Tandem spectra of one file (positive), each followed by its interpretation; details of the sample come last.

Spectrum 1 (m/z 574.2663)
70.0657(0.05) [C4H8N+] 181.1333(0.02) 211.1440(0.19) [C11H19N2O2+] 223.0863(0.07) [C14H11N2O+] 249.0658(1.00) [C15H9N2O2+]
266.0922(0.23) [C15H12N3O2+] 291.1700(0.03) 346.1182(0.06) [C20H16N3O3+]
-> Ion formula probably C31H36N5O6+. Retention time: 9.4 min.

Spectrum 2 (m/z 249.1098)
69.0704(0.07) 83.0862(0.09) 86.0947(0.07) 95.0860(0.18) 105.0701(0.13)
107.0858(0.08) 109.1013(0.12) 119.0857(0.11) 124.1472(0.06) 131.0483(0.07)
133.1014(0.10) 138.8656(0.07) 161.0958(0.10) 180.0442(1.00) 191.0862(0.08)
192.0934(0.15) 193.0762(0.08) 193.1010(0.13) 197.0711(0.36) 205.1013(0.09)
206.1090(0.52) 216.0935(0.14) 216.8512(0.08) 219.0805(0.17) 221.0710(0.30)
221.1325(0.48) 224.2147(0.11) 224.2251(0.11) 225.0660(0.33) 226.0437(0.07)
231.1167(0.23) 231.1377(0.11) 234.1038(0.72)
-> Ion formula probably C12H18NaO4+. The call may need more than this one scan. Retention time: 9.4 min.

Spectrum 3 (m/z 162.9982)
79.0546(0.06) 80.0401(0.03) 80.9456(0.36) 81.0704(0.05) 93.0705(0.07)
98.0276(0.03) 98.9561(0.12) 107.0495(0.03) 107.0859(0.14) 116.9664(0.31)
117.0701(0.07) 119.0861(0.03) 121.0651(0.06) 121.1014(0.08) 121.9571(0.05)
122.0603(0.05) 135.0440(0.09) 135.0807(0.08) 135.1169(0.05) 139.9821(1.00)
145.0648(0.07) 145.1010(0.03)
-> Reads as inorganic or metal-containing ion. A better scan would help confirm this. Retention time: 9.4 min.

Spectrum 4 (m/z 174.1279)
57.0705(0.01) [C4H9+] 61.8888(0.01) 106.0654(0.01) [C7H8N+] 118.0652(0.07) [C8H8N+] 121.1644(0.01)
131.0729(0.02) 132.0809(0.22) [C9H10N+] 132.9686(0.01) 144.0808(0.04) [C10H10N+] 145.0887(0.05) [C10H11N+•]
146.0794(0.04) 146.0965(0.03) [C10H12N+] 146.1043(0.02) 147.9616(0.01) 148.9772(0.02)
157.1016(0.01) [C12H13+] 158.0965(0.03) [C11H12N+] 159.1042(0.08) [C11H13N+•] 169.0348(0.02) 174.1277(1.00) [C12H16N+ precursor]
-> [M+H]+ of C12H15N, probably 2,2,4-Trimethyl-1,2-dihydroquinoline, CC1=CC(C)(C)Nc2ccccc21. Retention time: 9.4 min.
Candidates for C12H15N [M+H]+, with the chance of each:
- 2,2,4-Trimethyl-1,2-dihydroquinoline, CC1=CC(C)(C)Nc2ccccc21 0.88
- not listed 0.12

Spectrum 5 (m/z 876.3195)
93.0703(0.03) 95.0496(0.03) 105.0338(0.35) [C7H5O+] 105.0702(0.06) [C8H9+] 107.0858(0.03)
119.0857(0.04) 121.0650(0.04) 121.1013(0.02) 123.0806(0.02) 133.0649(0.05) [C9H9O+]
133.1013(0.03) 144.0420(0.08) [C7H7NNaO+] 147.0805(0.02) 149.0961(0.03) 159.0804(0.02)
161.0962(0.03) 169.1012(0.03) 183.1167(0.02) 193.1011(0.02) 195.1166(0.02)
197.0961(0.02) 209.1326(0.03) 211.1118(0.02) 221.1324(0.02) 223.1115(0.02)
237.1271(0.02) 239.1430(0.02) 281.1533(0.02) 290.0784(0.04) [C16H13NNaO3+] 308.0890(1.00) [C16H15NNaO4+]
349.1406(0.03) 409.1618(0.07) [C22H26NaO6+] 469.1833(0.07) [C24H30NaO8+] 471.1776(0.03) 531.1987(0.28) [C29H32NaO8+]
591.2199(0.10) [C31H36NaO10+]
-> Tentatively Paclitaxel, CC(=O)OC1C(=O)C2(C)C(O)CC3OCC3(OC(C)=O)C2C(OC(=O)c2ccccc2)C2(O)CC(OC(=O)C(O)C(NC(=O)c3ccccc3)c3ccccc3)C(C)=C1C2(C)C (C47H51NO14, [M+Na]+). Retention time: 9.4 min.
Candidates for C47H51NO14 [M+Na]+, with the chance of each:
- Paclitaxel, CC(=O)OC1C(=O)C2(C)C(O)CC3OCC3(OC(C)=O)C2C(OC(=O)c2ccccc2)C2(O)CC(OC(=O)C(O)C(NC(=O)c3ccccc3)c3ccccc3)C(C)=C1C2(C)C 0.56
- CC(=O)OC1C(=O)C2(C)C(O)CC3OCC3(OC(=O)c3ccccc3)C2C(OC(C)=O)C2(O)CC(OC(=O)C(O)C(NC(=O)c3ccccc3)c3ccccc3)C(C)=C1C2(C)C 0.05
- CC(=O)OC1C(=O)C2(C)C(O)CC(OC(C)=O)C3(CO3)C2C(OC(=O)c2ccccc2)C2(O)CC(OC(=O)C(O)C(NC(=O)c3ccccc3)c3ccccc3)C(C)=C1C2(C)C 0.04
- not listed 0.35

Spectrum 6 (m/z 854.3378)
79.0548(0.02) 91.0547(0.08) [C7H7+] 93.0703(0.03) 95.0495(0.04) [C6H7O+] 105.0338(1.00) [C7H5O+]
105.0702(0.05) [C8H9+] 107.0858(0.02) 118.0653(0.06) [C8H8N+] 119.0492(0.03) 119.0856(0.03)
121.0650(0.05) [C8H9O+] 121.1013(0.03) 122.0602(0.36) [C7H8NO+] 133.0648(0.05) [C9H9O+] 133.1012(0.05) [C10H13+]
149.0597(0.03) 149.0961(0.03) 159.0804(0.03) 161.0961(0.03) 183.1167(0.02)
195.1168(0.03) 209.1324(0.03) 211.1117(0.03) 221.1324(0.03) 223.1118(0.03)
235.1480(0.03) 237.1272(0.03) 239.1429(0.03) 240.1017(0.12) [C15H14NO2+] 263.1429(0.04) [C19H19O+]
281.1534(0.04) 286.1073(0.05) [C16H16NO4+] 291.1375(0.02) 309.1481(0.04) [C20H21O3+] 327.1588(0.04) [C20H23O4+]
-> Tentatively Paclitaxel, CC(=O)OC1C(=O)C2(C)C(O)CC3OCC3(OC(C)=O)C2C(OC(=O)c2ccccc2)C2(O)CC(OC(=O)C(O)C(NC(=O)c3ccccc3)c3ccccc3)C(C)=C1C2(C)C (C47H51NO14, [M+H]+). Retention time: 9.4 min.
Candidates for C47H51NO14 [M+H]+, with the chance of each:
- Paclitaxel, CC(=O)OC1C(=O)C2(C)C(O)CC3OCC3(OC(C)=O)C2C(OC(=O)c2ccccc2)C2(O)CC(OC(=O)C(O)C(NC(=O)c3ccccc3)c3ccccc3)C(C)=C1C2(C)C 0.53
- CC(=O)OC1C(=O)C2(C)C(O)CC3OCC3(OC(=O)c3ccccc3)C2C(OC(C)=O)C2(O)CC(OC(=O)C(O)C(NC(=O)c3ccccc3)c3ccccc3)C(C)=C1C2(C)C 0.05
- not listed 0.42

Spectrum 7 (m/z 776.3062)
91.0547(0.08) [C7H7+] 95.0496(0.03) 105.0338(1.00) [C7H5O+] 105.0701(0.04) [C8H9+] 118.0654(0.06) [C8H8N+]
119.0493(0.10) [C8H7O+] 121.0649(0.04) 122.0602(0.30) [C7H8NO+] 131.0856(0.03) 133.0649(0.04) [C9H9O+]
147.0442(0.03) 159.0804(0.11) [C11H11O+] 177.0910(0.04) [C11H13O2+] 181.1011(0.03) 193.1012(0.06) [C15H13+]
195.1170(0.03) 207.1170(0.03) 209.0962(0.04) 209.1323(0.03) 211.1119(0.04)
230.1090(0.03) 233.1322(0.05) [C18H17+] 235.1480(0.04) [C18H19+] 237.1274(0.05) [C17H17O+] 240.1019(0.12) [C15H14NO2+]
245.1320(0.04) 248.1193(0.03) 249.1273(0.04) 251.1427(0.04) [C18H19O+] 263.1430(0.08) [C19H19O+]
268.0965(0.04) 281.1534(0.04) 286.1076(0.03) 291.1378(0.06) [C20H19O2+] 309.1482(0.07) [C20H21O3+]
327.1591(0.04)
-> Ion formula probably C45H46NO11+. Retention time: 9.4 min.
Candidates, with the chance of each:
- CC(=O)OC1C2=C(C)C(OC(=O)C(O)C(NC(=O)c3ccccc3)c3ccccc3)CC(O)(C(OC(=O)c3ccccc3)c3ccccc3C1OC(C)=O)C2(C)C as [M+H]+ 0.14
- C=C1C2=CC(=O)C3(C)C(O)CC4OCC4(OC(C)=O)C3C(OC(=O)c3ccccc3)C(O)(CC1OC(=O)C(O)C(NC(=O)c1ccccc1)c1ccccc1)C2(C)C as [M+H-H2O]+ 0.07
- not listed 0.79

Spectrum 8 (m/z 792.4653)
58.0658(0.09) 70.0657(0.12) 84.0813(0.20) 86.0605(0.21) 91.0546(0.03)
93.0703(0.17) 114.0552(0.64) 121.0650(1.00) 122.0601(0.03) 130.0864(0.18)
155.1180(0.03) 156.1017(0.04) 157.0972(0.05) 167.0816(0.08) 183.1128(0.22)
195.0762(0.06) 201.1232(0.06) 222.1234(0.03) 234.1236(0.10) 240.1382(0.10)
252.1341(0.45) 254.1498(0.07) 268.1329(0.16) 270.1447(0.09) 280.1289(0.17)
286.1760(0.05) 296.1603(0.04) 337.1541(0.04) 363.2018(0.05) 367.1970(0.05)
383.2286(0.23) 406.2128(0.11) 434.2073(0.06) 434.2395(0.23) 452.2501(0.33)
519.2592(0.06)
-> Low-mass fragments fit 167.0816 C8H11N2O2+, 157.0972 C7H13N2O2+, 130.0864 C6H12NO2+, 121.0650 C8H9O+, 114.0552 C5H8NO2+, 93.0703 C7H9+, 86.0605 C4H8NO+, 84.0813 C5H10N+. Retention time: 9.4 min.

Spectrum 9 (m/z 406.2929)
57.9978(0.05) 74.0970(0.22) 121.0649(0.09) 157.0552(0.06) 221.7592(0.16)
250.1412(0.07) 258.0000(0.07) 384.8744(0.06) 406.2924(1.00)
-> Low-mass fragments fit 121.0649 C8H9O+, 74.0970 C4H12N+. Retention time: 9.5 min.

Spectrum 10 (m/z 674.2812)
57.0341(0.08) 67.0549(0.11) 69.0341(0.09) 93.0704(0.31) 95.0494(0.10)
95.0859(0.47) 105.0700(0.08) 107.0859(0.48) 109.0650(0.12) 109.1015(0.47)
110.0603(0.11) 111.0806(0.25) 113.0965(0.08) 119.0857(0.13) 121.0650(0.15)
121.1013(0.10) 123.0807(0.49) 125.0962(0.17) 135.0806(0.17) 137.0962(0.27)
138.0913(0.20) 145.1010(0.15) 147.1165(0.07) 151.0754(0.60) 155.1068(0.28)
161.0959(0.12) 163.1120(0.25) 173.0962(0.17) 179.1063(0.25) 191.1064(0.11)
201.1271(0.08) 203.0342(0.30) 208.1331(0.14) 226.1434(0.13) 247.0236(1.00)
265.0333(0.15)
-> Formula candidates: C34H44NO13+ 0.43. Low-mass fragments fit 163.1120 C11H15O+, 161.0959 C11H13O+, 155.1068 C9H15O2+, 147.1165 C11H15+, 145.1010 C11H13+, 138.0913 C8H12NO+, 137.0962 C9H13O+, 135.0806 C9H11O+, 125.0962 C8H13O+, 123.0807 C8H11O+, 121.1013 C9H13+, 121.0650 C8H9O+, 119.0857 C9H11+, 113.0965 C7H13O+, 111.0806 C7H11O+, 110.0603 C6H8NO+, 109.1015 C8H13+, 109.0650 C7H9O+, 107.0859 C8H11+, 105.0700 C8H9+, 95.0859 C7H11+, 95.0494 C6H7O+, 93.0704 C7H9+, 69.0341 C4H5O+. Retention time: 9.5 min.

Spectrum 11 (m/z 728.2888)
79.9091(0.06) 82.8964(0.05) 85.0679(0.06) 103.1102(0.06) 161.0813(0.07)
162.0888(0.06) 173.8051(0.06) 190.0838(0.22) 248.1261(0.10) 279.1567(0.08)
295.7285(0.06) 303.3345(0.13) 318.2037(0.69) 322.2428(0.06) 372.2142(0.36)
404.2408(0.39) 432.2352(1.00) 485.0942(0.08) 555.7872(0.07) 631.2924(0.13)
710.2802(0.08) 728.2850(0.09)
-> Low-mass fragments fit 161.0813 C7H13O4+. Retention time: 9.5 min.

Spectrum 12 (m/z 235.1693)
57.0706(0.13) [C4H9+] 67.0549(0.03) 69.0704(0.04) [C5H9+] 81.0704(0.07) [C6H9+] 93.0703(0.06) [C7H9+]
95.0859(0.07) [C7H11+] 109.1013(0.06) [C8H13+] 119.0856(0.07) [C9H11+] 121.1014(0.13) [C9H13+] 121.9153(0.03)
126.0927(0.02) 133.1011(0.04) [C10H13+] 135.1168(0.05) [C10H15+] 137.0962(0.06) [C9H13O+] 147.1167(0.03)
161.0960(0.04) [C11H13O+] 172.7968(0.03) 179.1066(0.88) [C11H15O2+] 189.1642(0.04) [C14H21+] 217.1950(0.05)
220.7719(0.11) 235.1691(1.00) [C15H23O2+ precursor]
-> C15H23O2+; most likely C15H22O2 as [M+H]+. No structure assigned. Retention time: 9.5 min.
Candidates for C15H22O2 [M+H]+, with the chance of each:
- 3,5-Ditert-butyl-4-hydroxybenzaldehyde, CC(C)(C)c1cc(C=O)cc(C(C)(C)C)c1O 0.36
- 3,5-Di-tert-butylsalicylaldehyde, CC(C)(C)c1cc(C=O)c(O)c(C(C)(C)C)c1 0.07
- 3-acetyl-2,5-ditert-butylcyclopenta-2,4-dien-1-one, CC(=O)C1=C(C(C)(C)C)C(=O)C(C(C)(C)C)=C1 0.04
- 3,5-Di-tert-butylbenzoic acid, CC(C)(C)c1cc(C(=O)O)cc(C(C)(C)C)c1 0.03
- not listed 0.50

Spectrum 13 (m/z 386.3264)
54.9507(0.04) 57.0673(0.04) 57.0706(0.09) [C4H9+] 74.0970(1.00) [C4H12N+] 95.0859(0.04)
121.0651(0.10) [C8H9O+] 145.9184(0.04) 146.8466(0.04) 176.0396(0.04) 219.0685(0.12)
219.0821(0.11) 250.3144(0.04) 269.2916(0.04) 291.2477(0.04) 303.3153(0.04)
303.3329(0.06)
-> Ion formula C22H44NO4+; adduct and structure open. A better scan would help confirm this. Retention time: 9.5 min.

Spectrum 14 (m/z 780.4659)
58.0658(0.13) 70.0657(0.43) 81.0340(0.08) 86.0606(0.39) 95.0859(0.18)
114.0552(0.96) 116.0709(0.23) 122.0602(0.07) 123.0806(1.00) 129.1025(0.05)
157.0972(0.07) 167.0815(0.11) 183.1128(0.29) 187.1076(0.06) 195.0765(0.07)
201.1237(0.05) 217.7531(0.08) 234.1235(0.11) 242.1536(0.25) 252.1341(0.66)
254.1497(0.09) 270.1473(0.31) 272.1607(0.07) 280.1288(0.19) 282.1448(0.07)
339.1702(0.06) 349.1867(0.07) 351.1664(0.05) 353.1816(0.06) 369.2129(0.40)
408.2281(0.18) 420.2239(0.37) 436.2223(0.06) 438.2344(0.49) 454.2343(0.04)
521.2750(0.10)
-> Low-mass fragments fit 167.0815 C8H11N2O2+, 157.0972 C7H13N2O2+, 123.0806 C8H11O+, 122.0602 C7H8NO+, 116.0709 C5H10NO2+, 114.0552 C5H8NO2+, 95.0859 C7H11+, 86.0606 C4H8NO+, 81.0340 C5H5O+. Retention time: 9.5 min.

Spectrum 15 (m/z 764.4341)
58.0658(0.07) [C3H8N+] 70.0657(0.15) [C4H8N+] 84.0813(0.23) [C5H10N+] 86.0605(0.23) [C4H8NO+] 91.0548(0.05) [C7H7+]
93.0703(0.12) [C7H9+] 114.0552(0.66) [C5H8NO2+] 121.0650(1.00) [C8H9O+] 130.0862(0.15) [C6H12NO2+] 139.0868(0.04) [C7H11N2O+]
155.1178(0.04) 167.0815(0.07) [C8H11N2O2+] 174.0507(0.03) 183.1129(0.22) [C9H15N2O2+] 195.0762(0.05) [C9H11N2O3+]
201.1231(0.05) [C9H17N2O3+] 234.1235(0.07) [C12H16N3O2+] 240.1379(0.09) [C16H18NO+] 252.1342(0.38) [C12H18N3O3+] 254.1497(0.05) [C12H20N3O3+]
268.1331(0.17) [C17H18NO2+] 270.1447(0.11) [C12H20N3O4+] 280.1291(0.14) [C13H18N3O4+] 286.1759(0.06) [C13H24N3O4+] 297.0714(0.03)
337.1535(0.03) 363.2026(0.06) 367.1959(0.06) 383.2289(0.20) [C18H31N4O5+] 385.9708(0.03)
406.2119(0.12) 434.2077(0.06) [C25H28N3O4+] 434.2379(0.23) [C18H34N4O8+•] 452.2495(0.23) [C21H34N5O6+] 502.3144(0.03)
519.2588(0.07)
-> Ion formula probably C40H58N7O8+. Retention time: 9.5 min.

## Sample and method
Mass spectrometer: Q Exactive HF
Preparation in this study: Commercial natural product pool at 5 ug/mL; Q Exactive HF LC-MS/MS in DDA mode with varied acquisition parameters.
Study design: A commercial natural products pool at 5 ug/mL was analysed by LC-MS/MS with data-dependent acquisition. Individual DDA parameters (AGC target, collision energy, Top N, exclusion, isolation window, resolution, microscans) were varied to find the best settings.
Dose: 5 ug/mL
Method: DDA, MS2 resolution 30K
Material: commercial natural products pool
Title: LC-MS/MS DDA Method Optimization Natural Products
